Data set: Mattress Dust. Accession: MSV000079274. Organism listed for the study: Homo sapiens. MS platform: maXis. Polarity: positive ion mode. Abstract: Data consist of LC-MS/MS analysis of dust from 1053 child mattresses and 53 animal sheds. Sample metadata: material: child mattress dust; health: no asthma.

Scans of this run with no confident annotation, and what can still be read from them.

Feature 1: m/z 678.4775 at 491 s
MAJOR, >25%: m/z 121.066 [C8H9O+], 133.087 [C6H13O3+], 165.091 [C10H13O2+], 177.113 [C8H17O4+], 247.205 [C17H27O+], 273.218 [C19H29O+], 291.232 [C19H31O2+], 292.235, 661.452 [C35H65O11+ loss of NH3], 678.477 [C35H68NO11+ precursor]
MINOR, <25%: m/z 147.081 [C10H11O+], 149.098, 221.139 [C10H21O5+], 248.208
Result: [M+NH4]+ of C35H64O11; a weak lead is CCCCCCCCCc1ccc(OCCOCCOCCOCCOCCOCCOCCOCCOCCOCCO)cc1 or something close to it. Confidence 0.50.
Chance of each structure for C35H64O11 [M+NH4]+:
- CCCCCCCCCc1ccc(OCCOCCOCCOCCOCCOCCOCCOCCOCCOCCO)cc1 0.27
- CCCCCCC(C)(C)c1ccc(OCCOCCOCCOCCOCCOCCOCCOCCOCCOCCO)cc1 0.16
- CC(C)CC(C)CC(C)c1ccc(OCCOCCOCCOCCOCCOCCOCCOCCOCCOCCO)cc1 0.04
- not listed 0.53

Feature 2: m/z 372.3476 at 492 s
MAJOR, >25%: m/z 283.264 [C18H35O2+ loss of C4H11NO]
MINOR, <25%: m/z 284.266, 285.273, 310.309 [C20H40NO+ loss of C2H6O2], 311.312, 354.336, 372.347 [C22H46NO3+ precursor]
Result: C22H46NO3+; most likely C22H45NO3 as [M+H]+. No structure assigned. Confidence 0.82.
Chance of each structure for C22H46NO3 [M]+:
- 2-hexadecanoyloxyethyl-(2-hydroxyethyl)-dimethylazanium, CCCCCCCCCCCCCCCC(=O)OCC[N+](C)(C)CCO 0.11
- not listed 0.89

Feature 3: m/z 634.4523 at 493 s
MAJOR, >25%: m/z 133.087 [C6H13O3+], 177.113 [C8H17O4+], 247.206 [C17H27O+], 291.232 [C19H31O2+], 617.425 [C33H61O10+ loss of NH3]
MINOR, <25%: m/z 121.065 [C8H9O+], 147.082 [C10H11O+], 165.092 [C10H13O2+], 209.118 [C12H17O3+], 248.211, 273.220 [C19H29O+], 292.234, 335.259 [C21H35O3+], 634.446 [C33H64NO10+ precursor]
Result: [M+NH4]+ of C33H60O10; best candidate, uncertain: Nonoxynol-9, CCCCCCCCCc1ccc(OCCOCCOCCOCCOCCOCCOCCOCCOCCO)cc1. Confidence 0.53.
Chance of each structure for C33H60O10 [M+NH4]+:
- Nonoxynol-9, CCCCCCCCCc1ccc(OCCOCCOCCOCCOCCOCCOCCOCCOCCO)cc1 0.53
- CCC(C)CCC(CC)c1ccc(OCCOCCOCCOCCOCCOCCOCCOCCOCCO)cc1 0.07
- CCC(C)CC(C)(CC)c1ccc(OCCOCCOCCOCCOCCOCCOCCOCCOCCO)cc1 0.06
- CCCCCCC(C)(C)c1ccc(OCCOCCOCCOCCOCCOCCOCCOCCOCCO)cc1 0.05
- not listed 0.29

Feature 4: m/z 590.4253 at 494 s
MAJOR, >25%: m/z 133.087, 165.092 [C10H13O2+], 177.113, 247.206 [C17H27O+], 291.232 [C19H31O2+], 292.235
MINOR, <25%: m/z 121.065 [C8H9O+], 147.081 [C10H11O+], 209.117 [C12H17O3+], 248.209, 335.256, 447.256 [C22H39O9+], 573.402 [C31H57O9+ loss of NH3], 574.401 [C30H56NO9+ loss of CH4]
Result: [M+NH4]+ of C31H56O9; a weak lead is CCCCCCCCCc1ccc(OCCOCCOCCOCCOCCOCCOCCOCCO)cc1 or something close to it. Confidence 0.52.
Chance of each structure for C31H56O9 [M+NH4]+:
- CCCCCCC(C)(C)c1ccc(OCCOCCOCCOCCOCCOCCOCCOCCO)cc1 0.19
- CCCCCCCCCc1ccc(OCCOCCOCCOCCOCCOCCOCCOCCO)cc1 0.19
- not listed 0.62

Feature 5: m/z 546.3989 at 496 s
MAJOR, >25%: m/z 121.066 [C8H9O+], 133.087, 147.081 [C10H11O+], 165.091 [C10H13O2+], 177.113, 209.117 [C12H17O3+], 247.205 [C17H27O+], 291.232 [C19H31O2+], 403.230 [C20H35O8+]
MINOR, <25%: m/z 163.112 [C11H15O+], 221.140, 248.208, 292.233, 529.369 [C29H53O8+ loss of NH3]
Result: [M+NH4]+ of C29H52O8; a weak lead is CCCCCCCCCc1ccc(OCCOCCOCCOCCOCCOCCOCCO)cc1 or something close to it. Confidence 0.51.
Chance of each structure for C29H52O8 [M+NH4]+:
- CCCCCCCCCc1ccc(OCCOCCOCCOCCOCCOCCOCCO)cc1 0.21
- CCCCCCC(C)(C)c1ccc(OCCOCCOCCOCCOCCOCCOCCO)cc1 0.17
- not listed 0.62

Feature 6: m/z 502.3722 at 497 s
MAJOR, >25%: m/z 121.066 [C8H9O+], 133.086, 165.092 [C10H13O2+], 209.117 [C12H17O3+], 247.205 [C17H27O+], 291.230, 359.206 [C18H31O7+]
MINOR, <25%: m/z 147.081 [C10H11O+], 177.112, 248.207, 271.151 [C14H23O5+], 397.168, 415.181, 485.346 [C27H49O7+ loss of NH3]
Result: [M+NH4]+ of C27H48O7; a weak lead is CCCCCCCCCc1ccc(OCCOCCOCCOCCOCCOCCO)cc1 or something close to it. Confidence 0.51.
Chance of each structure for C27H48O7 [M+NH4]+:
- CCCCCCCCCc1ccc(OCCOCCOCCOCCOCCOCCO)cc1 0.37
- CCCCCCC(C)(C)c1ccc(OCCOCCOCCOCCOCCOCCO)cc1 0.29
- CCC(C)CCC(CC)c1ccc(OCCOCCOCCOCCOCCOCCO)cc1 0.04
- not listed 0.30

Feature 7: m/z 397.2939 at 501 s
MAJOR, >25%: m/z 309.278 [C20H37O2+ loss of C3H4O3]
MINOR, <25%: m/z 121.065 [C8H9O+], 165.093 [C10H13O2+], 247.208 [C17H27O+], 310.289, 310.309, 311.312, 397.296 [C23H41O5+ precursor]
Result: Ion formula probably C23H41O5+. Confidence 0.65.
Chance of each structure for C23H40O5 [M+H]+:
- nonoxynol 4, CCCCCCCCCc1ccc(OCCOCCOCCOCCO)cc1 0.50
- not listed 0.50

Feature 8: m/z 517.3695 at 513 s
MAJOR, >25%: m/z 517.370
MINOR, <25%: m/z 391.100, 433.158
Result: Ion formula probably C26H54NaO8+. Another ion of the same compound would help confirm this.

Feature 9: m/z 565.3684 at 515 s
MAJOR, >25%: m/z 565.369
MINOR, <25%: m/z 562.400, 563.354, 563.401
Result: Ion formula probably C30H54NaO8+. A better scan would help confirm this.

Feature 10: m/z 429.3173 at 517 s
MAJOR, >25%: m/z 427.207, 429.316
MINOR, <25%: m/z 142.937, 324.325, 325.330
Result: The ion is C22H46NaO6+. Another ion of the same compound would help confirm this.

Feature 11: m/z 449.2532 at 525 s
MAJOR, >25%: m/z 369.296 [C20H42NaO4+ loss of SO3]
MINOR, <25%: m/z 177.112 [C8H17O4+], 289.162, 296.329, 333.189, 370.300
Result: Likely 2-[2-(2-tetradecoxyethoxy)ethoxy]ethyl hydrogen sulfate, CCCCCCCCCCCCCCOCCOCCOCCOS(=O)(=O)O or a close isomer (C20H42O7S, [M+Na]+). Class: Organic sulfuric acids and derivatives. Confidence 0.79.
Chance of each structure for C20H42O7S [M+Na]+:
- 2-[2-(2-tetradecoxyethoxy)ethoxy]ethyl hydrogen sulfate, CCCCCCCCCCCCCCOCCOCCOCCOS(=O)(=O)O 0.79
- not listed 0.21

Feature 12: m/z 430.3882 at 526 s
MAJOR, >25%: m/z 311.295 [C20H39O2+]
MINOR, <25%: m/z 312.297, 430.386 [C25H52NO4+ precursor]
Result: [M]+ of C25H52NO4; a weak lead is bis(2-hydroxyethyl)-methyl-(2-octadecanoyloxyethyl)azanium, CCCCCCCCCCCCCCCCCC(=O)OCC[N+](C)(CCO)CCO or something close to it. Confidence 0.62.
Chance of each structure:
- bis(2-hydroxyethyl)-methyl-(2-octadecanoyloxyethyl)azanium, CCCCCCCCCCCCCCCCCC(=O)OCC[N+](C)(CCO)CCO as [M]+ 0.62
- 2-(2-prop-2-enoxyethoxy)ethyl octadecanoate, C=CCOCCOCCOC(=O)CCCCCCCCCCCCCCCCC as [M+NH4]+ 0.04
- 2-[2-[2-(methylamino)ethoxy]ethoxy]ethyl octadecanoate, CCCCCCCCCCCCCCCCCC(=O)OCCOCCOCCNC as [M+H]+ 0.03
- not listed 0.31

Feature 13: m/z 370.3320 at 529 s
MAJOR, >25%: m/z 106.088 [C4H12NO2+], 309.277 [C20H37O2+ loss of C2H7NO], 352.321 [C22H42NO2+ loss of H2O]
MINOR, <25%: m/z 95.084, 107.090, 109.102 [C8H13+], 121.103, 135.118 [C10H15+], 310.282, 353.322, 370.331 [C22H44NO3+ precursor]
Result: Probably FA 18:1 amide of diethanolamine, C22H43NO3, as [M+H]+. Confidence 0.72.

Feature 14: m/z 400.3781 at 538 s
MAJOR, >25%: m/z 311.294 [C20H39O2+ loss of C4H11NO]
MINOR, <25%: m/z 312.298, 400.376 [C24H50NO3+ precursor]
Result: [M]+ of C24H50NO3; a weak lead is 2-hydroxyethyl-dimethyl-(2-octadecanoyloxyethyl)azanium, CCCCCCCCCCCCCCCCCC(=O)OCC[N+](C)(C)CCO or something close to it. Confidence 0.59.
Chance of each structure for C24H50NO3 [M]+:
- 2-hydroxyethyl-dimethyl-(2-octadecanoyloxyethyl)azanium, CCCCCCCCCCCCCCCCCC(=O)OCC[N+](C)(C)CCO 0.59
- not listed 0.41

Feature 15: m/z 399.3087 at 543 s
MAJOR, >25%: m/z 311.295 [C20H39O2+ loss of CH5NaO3], 399.308 [C21H44NaO5+ precursor]
MINOR, <25%: m/z 312.298
Result: [M+Na]+ of C21H44O5; a weak lead is 2-[2-[2-(2-tridecan-7-yloxyethoxy)ethoxy]ethoxy]ethanol, CCCCCCC(CCCCCC)OCCOCCOCCOCCO or something close to it. Another ion of the same compound would help confirm this. Confidence 0.52.
